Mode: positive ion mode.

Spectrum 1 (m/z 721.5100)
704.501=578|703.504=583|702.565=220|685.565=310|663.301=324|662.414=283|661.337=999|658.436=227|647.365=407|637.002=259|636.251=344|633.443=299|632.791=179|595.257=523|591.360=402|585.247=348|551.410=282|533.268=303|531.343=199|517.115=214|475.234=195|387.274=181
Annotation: Precursor loses H2O to 703.504. No formula scored well. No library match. Retention time: 33.5 min.

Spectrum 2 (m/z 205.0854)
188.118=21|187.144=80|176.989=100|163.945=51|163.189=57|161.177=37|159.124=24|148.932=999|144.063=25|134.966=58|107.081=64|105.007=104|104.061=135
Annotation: Best ion formula, uncertain: C12H13O3+. A better scan would help confirm this. Some main peaks are unassigned, so the spectrum may be mixed. Retention time: 33.9 min.

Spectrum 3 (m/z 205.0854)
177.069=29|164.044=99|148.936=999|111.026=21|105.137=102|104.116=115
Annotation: Best ion formula, uncertain: C12H13O3+. A better scan would help confirm this. Some main peaks are unassigned, so the spectrum may be mixed. Retention time: 33.4 min.

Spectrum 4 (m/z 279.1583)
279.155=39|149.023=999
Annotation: Ion C16H23O4+, likely [M+H]+ of C16H22O4; structure open. Retention time: 33.8 min.
Assigned peaks: 149.023 = C8H5O3+
Candidates for C16H22O4 [M+H]+, with the chance of each: Octyl hydrogen phthalate, CCCCCCCCOC(=O)c1ccccc1C(=O)O 0.25; Diisobutyl phthalate, CC(C)COC(=O)c1ccccc1C(=O)OCC(C)C 0.06; Dibutyl phthalate, CCCCOC(=O)c1ccccc1C(=O)OCCCC 0.05; none of these 0.64

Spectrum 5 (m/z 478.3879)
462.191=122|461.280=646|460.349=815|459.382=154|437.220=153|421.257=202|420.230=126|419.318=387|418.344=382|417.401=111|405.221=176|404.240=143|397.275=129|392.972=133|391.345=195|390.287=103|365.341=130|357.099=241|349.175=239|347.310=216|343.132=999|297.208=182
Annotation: Best ion formula, uncertain: C29H52NO4+. A better scan would help confirm this. Some main peaks are unassigned, so the spectrum may be mixed. Retention time: 33.8 min.

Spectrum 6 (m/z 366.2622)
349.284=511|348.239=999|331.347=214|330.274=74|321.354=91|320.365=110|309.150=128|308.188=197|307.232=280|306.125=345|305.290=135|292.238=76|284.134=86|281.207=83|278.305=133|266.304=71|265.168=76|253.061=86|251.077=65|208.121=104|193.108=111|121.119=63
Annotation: Best ion formula, uncertain: C21H36NO4+. A better scan would help confirm this. Some main peaks are unassigned, so the spectrum may be mixed. Retention time: 33.6 min.

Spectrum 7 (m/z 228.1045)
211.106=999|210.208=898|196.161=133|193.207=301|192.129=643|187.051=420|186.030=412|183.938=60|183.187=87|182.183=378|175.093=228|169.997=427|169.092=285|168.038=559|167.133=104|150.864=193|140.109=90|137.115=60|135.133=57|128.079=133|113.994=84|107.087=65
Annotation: Best ion formula, uncertain: C11H18NO2S+. A better scan would help confirm this. Some main peaks are unassigned, so the spectrum may be mixed. Retention time: 33.5 min.

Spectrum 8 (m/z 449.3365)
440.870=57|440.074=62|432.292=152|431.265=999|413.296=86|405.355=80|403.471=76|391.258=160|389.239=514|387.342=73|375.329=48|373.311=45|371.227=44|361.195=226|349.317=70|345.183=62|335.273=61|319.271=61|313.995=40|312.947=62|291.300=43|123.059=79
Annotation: Best ion formula, uncertain: C26H45N2O4+. A better scan would help confirm this. Some main peaks are unassigned, so the spectrum may be mixed. Retention time: 33.8 min.

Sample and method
Instrument: LTQ Velos ETD
Study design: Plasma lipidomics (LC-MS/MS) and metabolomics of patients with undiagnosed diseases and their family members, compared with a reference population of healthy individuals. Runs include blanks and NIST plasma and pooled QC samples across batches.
Run type: blank
Method: LC-MS/MS lipidomics, positive mode
Data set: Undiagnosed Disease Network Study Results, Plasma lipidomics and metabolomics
